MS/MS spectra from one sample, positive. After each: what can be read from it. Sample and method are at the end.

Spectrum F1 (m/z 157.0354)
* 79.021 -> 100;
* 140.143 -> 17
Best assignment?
Tentative composition C4H13O2S2+. (p = 0.84). Retention 0.4 min.
Annotated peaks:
79.021 C2H7OS+ loss of C2H6OS

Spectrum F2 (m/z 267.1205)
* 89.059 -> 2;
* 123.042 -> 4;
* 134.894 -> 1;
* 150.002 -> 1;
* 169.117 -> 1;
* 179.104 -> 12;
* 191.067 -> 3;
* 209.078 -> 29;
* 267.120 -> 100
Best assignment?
C12H20NaO5+; most likely C12H20O5 as [M+Na]+. No structure assigned. (p = 0.88). Retention 2.3 min.
Annotated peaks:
267.120 C12H20NaO5+ (precursor)
209.078 C9H14NaO4+ loss of C3H6O
191.067 C9H12NaO3+ loss of C3H8O2
179.104 C9H16NaO2+ loss of C3H4O3
123.042 C5H8NaO2+
89.059 C4H9O2+

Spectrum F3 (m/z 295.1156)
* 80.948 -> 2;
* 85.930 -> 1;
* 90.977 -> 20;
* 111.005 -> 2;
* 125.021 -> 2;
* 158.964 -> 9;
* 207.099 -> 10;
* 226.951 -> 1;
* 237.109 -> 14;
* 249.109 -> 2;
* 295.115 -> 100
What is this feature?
C13H20NaO6+; most likely C13H20O6 as [M+Na]+. No structure assigned. Retention 2.3 min.

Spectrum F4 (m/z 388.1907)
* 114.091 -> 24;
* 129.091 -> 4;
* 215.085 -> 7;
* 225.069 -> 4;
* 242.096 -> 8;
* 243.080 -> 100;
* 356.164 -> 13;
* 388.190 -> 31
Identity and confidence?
Tentative composition C17H30N3O5S+. (p = 0.70). Retention 2.5 min.
Annotated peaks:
388.190 C17H30N3O5S+ (precursor)
356.164 C16H26N3O4S+ loss of CH4O
243.080 C10H15N2O3S+
242.096 C10H16N3O2S+
225.069 C10H13N2O2S+
215.085 C9H15N2O2S+
129.091 C7H13O2+
114.091 C6H12NO+

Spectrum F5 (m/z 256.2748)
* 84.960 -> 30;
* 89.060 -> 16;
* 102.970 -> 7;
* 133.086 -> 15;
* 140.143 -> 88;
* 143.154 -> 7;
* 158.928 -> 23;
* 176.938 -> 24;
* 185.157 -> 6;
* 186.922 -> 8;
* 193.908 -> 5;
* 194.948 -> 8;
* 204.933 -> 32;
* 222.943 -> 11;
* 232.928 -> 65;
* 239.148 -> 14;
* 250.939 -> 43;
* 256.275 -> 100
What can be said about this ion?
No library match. Formula: undetermined. Low-mass fragments fit 143.154 C8H19N2+, 140.143 C9H18N+. Retention 2.5 min.

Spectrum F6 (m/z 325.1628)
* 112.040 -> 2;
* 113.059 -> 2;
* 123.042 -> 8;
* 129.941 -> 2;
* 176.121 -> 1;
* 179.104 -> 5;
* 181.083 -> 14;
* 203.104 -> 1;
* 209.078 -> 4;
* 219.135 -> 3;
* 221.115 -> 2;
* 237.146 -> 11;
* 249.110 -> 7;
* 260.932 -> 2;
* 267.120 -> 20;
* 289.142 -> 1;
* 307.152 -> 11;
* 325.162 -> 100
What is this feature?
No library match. Candidate ion formulas, none certain: C15H26NaO6+ 0.23. Mass differences fit H2O to 307.152, C6H10O4 to 179.104. Retention 2.7 min.

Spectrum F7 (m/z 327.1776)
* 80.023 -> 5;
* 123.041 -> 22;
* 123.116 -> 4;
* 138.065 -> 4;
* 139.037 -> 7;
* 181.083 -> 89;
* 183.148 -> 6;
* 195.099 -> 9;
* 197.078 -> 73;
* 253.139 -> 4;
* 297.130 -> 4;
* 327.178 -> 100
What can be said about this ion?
Tentative composition C15H28NaO6+. (p = 0.65). Retention 2.7 min.
Annotated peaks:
327.178 C15H28NaO6+ (precursor)
297.130 C13H22NaO6+ loss of C2H6
197.078 C8H14NaO4+
195.099 C9H16NaO3+
181.083 C8H14NaO3+
139.037 C5H8NaO3+
123.116 C9H15+
123.041 C5H8NaO2+

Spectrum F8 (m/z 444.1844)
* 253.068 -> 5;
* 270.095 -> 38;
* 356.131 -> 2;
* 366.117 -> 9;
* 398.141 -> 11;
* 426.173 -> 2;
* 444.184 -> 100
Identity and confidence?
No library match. Candidate ion formulas, none certain: C24H30NO5S+ 0.90. If right, neutral C24H29NO5S, [M+H]+. Under C24H30NO5S+: assigned ions: 426.173 C24H28NO4S+, 398.141 C22H24NO4S+, 366.117 C21H20NO3S+, 356.131 C20H22NO3S+, 270.095 C16H16NOS+, 253.068 C16H13OS+. Mass differences fit C2H6O to 398.141. Retention 2.8 min.

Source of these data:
Source: Tunicata
MS platform: Q Exactive
Preparation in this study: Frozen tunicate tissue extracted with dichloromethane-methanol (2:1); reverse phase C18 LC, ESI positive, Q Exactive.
Material: tunicate tissue
Extract: dichloromethane-methanol (2:1)
Method: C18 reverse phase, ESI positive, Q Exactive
Dataset: IIN OSU South African Tunicate samples curated
